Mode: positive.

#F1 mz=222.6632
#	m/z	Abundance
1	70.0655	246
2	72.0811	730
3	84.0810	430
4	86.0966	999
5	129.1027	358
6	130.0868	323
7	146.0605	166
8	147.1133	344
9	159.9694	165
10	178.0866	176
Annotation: Formula: undetermined. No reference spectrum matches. RT 33 s.

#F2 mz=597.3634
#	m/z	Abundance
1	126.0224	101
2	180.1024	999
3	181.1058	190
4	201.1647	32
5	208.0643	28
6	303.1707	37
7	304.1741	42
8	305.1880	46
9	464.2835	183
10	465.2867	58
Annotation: Best ion formula, uncertain: C33H49N4O6+. This ion alone may not settle the call. Estimated probability 0.54. RT 270 s.

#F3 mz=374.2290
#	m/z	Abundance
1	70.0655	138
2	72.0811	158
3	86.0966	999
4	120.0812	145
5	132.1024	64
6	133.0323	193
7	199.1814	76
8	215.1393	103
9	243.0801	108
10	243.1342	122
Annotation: Fragment formulas: 243.1342 C11H19N2O4+, 215.1393 C10H19N2O3+, 120.0812 C8H10N+, 86.0966 C5H12N+, 72.0811 C4H10N+, 70.0655 C4H8N+. Likely formula C17H31N3O6 ([M+H]+, ion C17H32N3O6+). Estimated probability 0.80. RT 144 s.
Possible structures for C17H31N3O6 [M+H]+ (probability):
Leu-Glu-Ile, CCC(C)C(NC(=O)C(CCC(=O)O)NC(=O)C(N)CC(C)C)C(=O)O, p=0.20
Ile-Glu-Ile, CCC(C)C(N)C(=O)NC(CCC(=O)O)C(=O)NC(C(=O)O)C(C)CC, p=0.13
Leu-Glu-Leu, CC(C)CC(N)C(=O)NC(CCC(=O)O)C(=O)NC(CC(C)C)C(=O)O, p=0.07
Glu-Ile-Leu, CCC(C)C(NC(=O)C(N)CCC(=O)O)C(=O)NC(CC(C)C)C(=O)O, p=0.04
something else, p=0.56

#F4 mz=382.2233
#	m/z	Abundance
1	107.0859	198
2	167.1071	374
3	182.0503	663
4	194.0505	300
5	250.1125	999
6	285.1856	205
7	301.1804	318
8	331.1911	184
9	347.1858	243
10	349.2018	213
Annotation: Mass differences fit H2O + NH3 to 347.1858. Fragments: 301.1804 C19H25O3+, 167.1071 C10H15O2+. Best ion formula, uncertain: C20H32NO6+. RT 217 s.

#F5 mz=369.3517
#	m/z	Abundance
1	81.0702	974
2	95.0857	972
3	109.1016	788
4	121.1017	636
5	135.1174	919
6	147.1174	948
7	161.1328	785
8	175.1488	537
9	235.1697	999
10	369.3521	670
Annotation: The ion is C27H45+. Class: Steroids and steroid derivatives. Estimated probability 1.00. RT 308 s.
Possible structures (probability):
Cholestan-3-One, CC(C)CCCC(C)C1CCC2C3CCC4CC(=O)CCC4(C)C3CCC12C as [M+H-H2O]+, p=0.18
5-beta-cholestan-3-beta,6-beta-diol, CC(C)CCCC(C)C1CCC2C3CC(O)C4CC(O)CCC4(C)C3CCC12C as [M+H-2H2O]+, p=0.07
5beta-cholestane-3alpha,7alpha-diol, CC(C)CCCC(C)C1CCC2C3C(O)CC4CC(O)CCC4(C)C3CCC12C as [M+H-2H2O]+, p=0.06
5alpha-Hydroxycholesterol, CC(C)CCCC(C)C1CCC2C3CCC4(O)CC(O)CCC4(C)C3CCC12C as [M+H-2H2O]+, p=0.06
CC(C)CCCC(C)C1CCC2C3CCC4CC(O)CC(O)C4(C)C3CCC12C as [M+H-2H2O]+, p=0.05
something else, p=0.58

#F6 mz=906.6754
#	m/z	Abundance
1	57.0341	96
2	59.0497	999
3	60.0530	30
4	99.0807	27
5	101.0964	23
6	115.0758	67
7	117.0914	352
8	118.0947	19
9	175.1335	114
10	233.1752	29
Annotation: Fragments: 175.1335 C9H19O3+, 117.0914 C6H13O2+, 59.0497 C3H7O+. Likely CC(O)COC(C)COC(C)COC(C)COC(C)COC(C)COC(C)COC(C)COC(C)COC(C)COC(C)COC(C)COC(C)COC(C)COC(C)CO (C45H92O16, [M+NH4]+). Class: Organooxygen compounds. Estimated probability 0.78. RT 318 s.
Possible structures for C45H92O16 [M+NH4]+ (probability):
CC(O)COC(C)COC(C)COC(C)COC(C)COC(C)COC(C)COC(C)COC(C)COC(C)COC(C)COC(C)COC(C)COC(C)COC(C)CO, p=0.78
something else, p=0.22

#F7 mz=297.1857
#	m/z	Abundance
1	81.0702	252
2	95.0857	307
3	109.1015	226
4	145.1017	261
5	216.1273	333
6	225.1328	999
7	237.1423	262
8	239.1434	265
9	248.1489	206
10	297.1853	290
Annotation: Assigned ions: 239.1434 C17H19O+, 145.1017 C11H13+, 109.1015 C8H13+, 95.0857 C7H11+, 81.0702 C6H9+. Best ion formula, uncertain: C20H25O2+. Estimated probability 0.66. RT 276 s.

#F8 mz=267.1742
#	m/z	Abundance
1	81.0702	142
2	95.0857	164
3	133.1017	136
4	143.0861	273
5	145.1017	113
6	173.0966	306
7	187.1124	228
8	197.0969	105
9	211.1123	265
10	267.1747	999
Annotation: Mass differences fit C4H8 to 211.1123. Formula candidates: C19H23O+ (92% of fragment height). Under C19H23O+: fragments: 211.1123 C15H15O+, 187.1124 C13H15O+, 173.0966 C12H13O+, 143.0861 C11H11+. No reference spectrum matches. RT 164 s.

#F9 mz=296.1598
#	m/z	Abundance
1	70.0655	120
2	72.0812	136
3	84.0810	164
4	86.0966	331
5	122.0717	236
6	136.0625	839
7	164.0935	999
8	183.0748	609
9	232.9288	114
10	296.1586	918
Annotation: Small ions: 164.0935 C7H10N5+, 136.0625 C5H6N5+, 86.0966 C5H12N+. Formula: undetermined. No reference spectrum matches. RT 62 s.

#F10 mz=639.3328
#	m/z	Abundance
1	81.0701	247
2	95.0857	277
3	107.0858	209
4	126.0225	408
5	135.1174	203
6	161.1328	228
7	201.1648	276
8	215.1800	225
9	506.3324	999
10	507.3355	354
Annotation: Peaks explained: 506.3324 C25H48NO9+, 126.0225 C2H8NO3S+. Likely formula C29H51NO9S2 ([M+NH4]+, ion C29H55N2O9S2+). Estimated probability 0.84. RT 264 s.

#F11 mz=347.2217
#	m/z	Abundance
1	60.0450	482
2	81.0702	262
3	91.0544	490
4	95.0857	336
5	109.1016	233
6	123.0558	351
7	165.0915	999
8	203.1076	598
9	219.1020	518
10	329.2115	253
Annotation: Mass differences fit H2O to 329.2115. Likely formula C21H30O4 ([M+H]+, ion C21H31O4+). Estimated probability 0.90. RT 288 s.
Possible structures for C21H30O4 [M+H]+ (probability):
7'-carboxy-alpha-tocotrienol, CC(=CCCC1(C)CCc2c(C)c(O)c(C)c(C)c2O1)CCC(=O)O, p=0.34
CC(=O)Oc1c(C)c(C)c2c(c1C)CCC(C)(CCCC1(C)CO1)O2, p=0.07
CCOC(=O)C(C)=CCCC1(C)CCc2c(C)c(O)c(C)c(C)c2O1, p=0.05
something else, p=0.54

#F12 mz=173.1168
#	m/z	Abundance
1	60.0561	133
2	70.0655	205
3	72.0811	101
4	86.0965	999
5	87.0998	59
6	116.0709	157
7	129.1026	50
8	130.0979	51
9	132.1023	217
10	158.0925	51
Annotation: Small ions: 158.0925 C6H12N3O2+, 132.1023 C6H14NO2+, 116.0709 C5H10NO2+. Formula: undetermined. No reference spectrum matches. RT 22 s.

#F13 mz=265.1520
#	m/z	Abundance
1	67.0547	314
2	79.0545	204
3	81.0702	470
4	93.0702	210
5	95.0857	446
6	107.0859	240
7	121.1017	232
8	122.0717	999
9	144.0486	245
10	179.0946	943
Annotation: Small ions: 95.0857 C7H11+, 81.0702 C6H9+, 67.0547 C5H7+. Formula: undetermined. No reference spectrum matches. RT 235 s.

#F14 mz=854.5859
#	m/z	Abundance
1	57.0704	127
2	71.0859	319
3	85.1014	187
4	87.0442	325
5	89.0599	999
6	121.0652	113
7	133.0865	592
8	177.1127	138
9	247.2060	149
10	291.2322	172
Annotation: Peaks explained: 133.0865 C6H13O3+, 89.0599 C4H9O2+. Tentatively CCCCCCCCCc1ccc(OCCOCCOCCOCCOCCOCCOCCOCCOCCOCCOCCOCCOCCOCCO)cc1 or a related isomer (C43H80O15, [M+NH4]+). Class: Phenol ethers. Estimated probability 0.52. RT 319 s.
Possible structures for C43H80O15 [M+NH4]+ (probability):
CCCCCCCCCc1ccc(OCCOCCOCCOCCOCCOCCOCCOCCOCCOCCOCCOCCOCCOCCO)cc1, p=0.33
CCC(C)CCC(CC)c1ccc(OCCOCCOCCOCCOCCOCCOCCOCCOCCOCCOCCOCCOCCOCCO)cc1, p=0.06
CCCCCCC(C)(C)c1ccc(OCCOCCOCCOCCOCCOCCOCCOCCOCCOCCOCCOCCOCCOCCO)cc1, p=0.04
something else, p=0.57

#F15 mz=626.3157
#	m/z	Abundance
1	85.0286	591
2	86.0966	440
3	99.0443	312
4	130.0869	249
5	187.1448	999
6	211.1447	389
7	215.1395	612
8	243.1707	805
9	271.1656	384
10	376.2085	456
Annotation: Small ions: 99.0443 C5H7O2+, 86.0966 C5H12N+, 85.0286 C4H5O2+. Formula: undetermined. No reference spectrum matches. RT 53 s.

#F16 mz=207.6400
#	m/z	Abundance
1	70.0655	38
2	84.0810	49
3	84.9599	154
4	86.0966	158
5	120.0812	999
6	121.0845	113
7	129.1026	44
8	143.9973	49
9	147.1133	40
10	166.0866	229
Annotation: Formula: undetermined. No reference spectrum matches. RT 32 s.

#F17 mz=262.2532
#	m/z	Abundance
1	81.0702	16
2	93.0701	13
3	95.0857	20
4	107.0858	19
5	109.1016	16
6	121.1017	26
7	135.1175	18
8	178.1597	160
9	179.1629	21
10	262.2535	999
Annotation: Main product ions: 178.1597 C12H20N+, 121.1017 C9H13+, 95.0857 C7H11+. Likely formula C18H31N ([M+H]+, ion C18H32N+). Estimated probability 0.71. RT 277 s.

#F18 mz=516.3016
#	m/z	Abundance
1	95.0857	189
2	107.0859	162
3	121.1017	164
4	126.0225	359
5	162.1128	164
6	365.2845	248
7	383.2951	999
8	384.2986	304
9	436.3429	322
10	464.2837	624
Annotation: Small ions: 162.1128 C7H16NO3+, 121.1017 C9H13+, 95.0857 C7H11+. Formula: undetermined. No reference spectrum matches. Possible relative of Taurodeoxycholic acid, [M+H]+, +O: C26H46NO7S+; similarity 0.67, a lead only. RT 246 s.

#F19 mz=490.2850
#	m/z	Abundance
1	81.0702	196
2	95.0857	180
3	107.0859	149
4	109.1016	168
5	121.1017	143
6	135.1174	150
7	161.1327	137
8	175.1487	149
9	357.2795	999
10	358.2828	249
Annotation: Fragment formulas: 135.1174 C10H15+, 109.1016 C8H13+, 95.0857 C7H11+, 81.0702 C6H9+. Likely formula C24H40O7S ([M+NH4]+, ion C24H44NO7S+). Estimated probability 0.82. RT 251 s.
Possible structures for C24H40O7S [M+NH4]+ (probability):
3-Ketopetromyzonol sulfate, CC(CCCOS(=O)(=O)O)C1CCC2C3C(O)CC4CC(=O)CCC4(C)C3CC(O)C12C, p=0.13
CC(CCCO)C1CCC2C3C(O)CC4CC(=O)CCC4(C)C3CC(OS(=O)(=O)O)C12C (in silico), p=0.03
something else, p=0.84

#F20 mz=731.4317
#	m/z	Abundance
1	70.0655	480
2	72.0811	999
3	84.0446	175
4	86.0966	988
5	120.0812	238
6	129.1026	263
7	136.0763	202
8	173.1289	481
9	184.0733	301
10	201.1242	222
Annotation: Small ions: 173.1289 C8H17N2O2+, 86.0966 C5H12N+, 72.0811 C4H10N+. Formula: undetermined. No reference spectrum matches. RT 149 s.

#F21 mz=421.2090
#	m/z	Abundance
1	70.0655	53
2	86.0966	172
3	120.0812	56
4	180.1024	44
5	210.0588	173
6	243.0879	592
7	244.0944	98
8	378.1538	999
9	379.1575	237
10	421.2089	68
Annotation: Small ions: 120.0812 C8H10N+, 86.0966 C5H12N+, 70.0655 C4H8N+. Formula: undetermined. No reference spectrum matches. RT 178 s.

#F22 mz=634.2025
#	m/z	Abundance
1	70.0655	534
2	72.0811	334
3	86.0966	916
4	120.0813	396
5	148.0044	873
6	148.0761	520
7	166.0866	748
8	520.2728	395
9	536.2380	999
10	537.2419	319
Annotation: Small ions: 120.0813 C8H10N+, 86.0966 C5H12N+, 70.0655 C4H8N+. Formula: undetermined. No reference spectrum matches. RT 176 s.

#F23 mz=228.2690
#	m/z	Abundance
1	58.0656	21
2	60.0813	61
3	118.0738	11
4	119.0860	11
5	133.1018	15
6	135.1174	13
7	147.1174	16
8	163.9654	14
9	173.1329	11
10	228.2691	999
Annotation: Fragments: 60.0813 C3H10N+, 58.0656 C3H8N+. The ion is C15H34N+. RT 294 s.

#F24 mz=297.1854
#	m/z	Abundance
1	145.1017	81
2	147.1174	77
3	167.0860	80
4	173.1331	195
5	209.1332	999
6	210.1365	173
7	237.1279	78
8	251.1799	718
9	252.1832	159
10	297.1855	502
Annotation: Mass differences fit CH2O2 to 251.1799. Main product ions: 251.1799 C19H23+, 237.1279 C17H17O+, 209.1332 C16H17+, 173.1331 C13H17+, 167.0860 C13H11+, 145.1017 C11H13+. Tentatively CC(C)c1ccc2c(c1)CCC1C3=C(CCC21C)C(=O)OC3 or a related isomer (C20H24O2, [M+H]+). Estimated probability 0.52. RT 230 s.
Possible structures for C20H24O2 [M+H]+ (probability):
CC(C)c1ccc2c(c1)CCC1C3=C(CCC21C)C(=O)OC3, p=0.26
something else, p=0.74

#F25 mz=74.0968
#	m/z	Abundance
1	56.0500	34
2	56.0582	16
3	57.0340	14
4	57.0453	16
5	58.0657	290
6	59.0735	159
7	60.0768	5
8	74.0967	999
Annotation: The ion is C4H12N+. Class: Organonitrogen compounds. Estimated probability 1.00. RT 16 s.
Possible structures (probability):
Tetramethylammonium, C[N+](C)(C)C as [M]+, p=0.30
N,N-Dimethylethylamine, CCN(C)C as [M+H]+, p=0.09
something else, p=0.61

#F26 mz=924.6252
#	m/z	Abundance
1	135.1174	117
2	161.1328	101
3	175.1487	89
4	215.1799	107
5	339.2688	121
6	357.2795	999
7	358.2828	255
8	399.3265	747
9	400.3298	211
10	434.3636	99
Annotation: Small ions: 161.1328 C12H17+, 135.1174 C10H15+. Formula: undetermined. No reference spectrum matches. RT 296 s.

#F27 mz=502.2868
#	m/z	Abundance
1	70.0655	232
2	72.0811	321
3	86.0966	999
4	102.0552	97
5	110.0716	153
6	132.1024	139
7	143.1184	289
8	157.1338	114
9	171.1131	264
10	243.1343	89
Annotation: Peaks explained: 171.1131 C8H15N2O2+, 143.1184 C7H15N2O+, 110.0716 C5H8N3+, 86.0966 C5H12N+, 72.0811 C4H10N+, 70.0655 C4H8N+. Likely formula C22H39N5O8 ([M+H]+, ion C22H40N5O8+). Estimated probability 0.88. RT 116 s.

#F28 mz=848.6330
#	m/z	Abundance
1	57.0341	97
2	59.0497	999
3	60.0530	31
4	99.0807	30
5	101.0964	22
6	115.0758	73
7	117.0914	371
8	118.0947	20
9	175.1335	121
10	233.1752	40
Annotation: Assigned ions: 175.1335 C9H19O3+, 117.0914 C6H13O2+, 59.0497 C3H7O+. Likely CC(O)COC(C)COC(C)COC(C)COC(C)COC(C)COC(C)COC(C)COC(C)COC(C)COC(C)COC(C)COC(C)COC(C)CO (C42H86O15, [M+NH4]+). Estimated probability 0.78. RT 313 s.
Possible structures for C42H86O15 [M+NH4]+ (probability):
CC(O)COC(C)COC(C)COC(C)COC(C)COC(C)COC(C)COC(C)COC(C)COC(C)COC(C)COC(C)COC(C)COC(C)CO, p=0.78
something else, p=0.22

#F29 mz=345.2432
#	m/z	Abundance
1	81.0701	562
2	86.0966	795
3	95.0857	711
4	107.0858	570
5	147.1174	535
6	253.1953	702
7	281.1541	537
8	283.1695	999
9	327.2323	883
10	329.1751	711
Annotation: Mass differences fit H2O to 327.2323. Small ions: 107.0858 C8H11+, 95.0857 C7H11+, 86.0966 C5H12N+. Formula: undetermined. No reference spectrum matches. RT 210 s.

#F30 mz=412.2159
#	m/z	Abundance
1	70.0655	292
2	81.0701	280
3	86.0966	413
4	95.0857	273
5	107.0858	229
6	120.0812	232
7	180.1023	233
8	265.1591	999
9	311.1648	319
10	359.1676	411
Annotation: Formula candidates: C21H34NO5S+ (96% of fragment height). The first would be C21H33NO5S as [M+H]+. Under C21H34NO5S+: assigned ions: 359.1676 C21H27O3S+, 311.1648 C20H23O3+, 265.1591 C19H21O+, 86.0966 C5H12N+. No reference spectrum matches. RT 189 s.

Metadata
Organism: Mus musculus
Mass spectrometer: Q-Exactive
Material: feces
Project: assorted dataset
Keywords: hypoxia atherosclerosis sleep apnea
